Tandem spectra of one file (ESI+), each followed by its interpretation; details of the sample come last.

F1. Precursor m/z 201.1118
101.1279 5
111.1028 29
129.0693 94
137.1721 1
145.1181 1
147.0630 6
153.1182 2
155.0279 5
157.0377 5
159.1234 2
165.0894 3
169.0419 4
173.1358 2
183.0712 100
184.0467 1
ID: Tentative composition C10H17O4+. This scan alone may not settle the call. It comes off at 5.4 min.

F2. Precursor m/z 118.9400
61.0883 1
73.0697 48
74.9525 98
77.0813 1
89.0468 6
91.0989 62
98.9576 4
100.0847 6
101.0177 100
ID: Likely inorganic or metal-containing ion. This scan alone may not settle the call. (p = 0.78). It comes off at 5.4 min.

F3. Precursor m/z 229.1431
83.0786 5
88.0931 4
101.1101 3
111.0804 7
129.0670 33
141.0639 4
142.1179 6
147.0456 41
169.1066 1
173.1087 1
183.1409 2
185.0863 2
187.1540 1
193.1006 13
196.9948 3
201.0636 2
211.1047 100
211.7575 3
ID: Tentative composition C12H21O4+. This scan alone may not settle the call. Much of the strong signal is not assigned to this ion. It comes off at 5.4 min.

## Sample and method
Sample origin: Homo sapiens
Acquired on: LTQ Orbitrap Velos (Thermo Scientific)
Material: maternal plasma
Dataset: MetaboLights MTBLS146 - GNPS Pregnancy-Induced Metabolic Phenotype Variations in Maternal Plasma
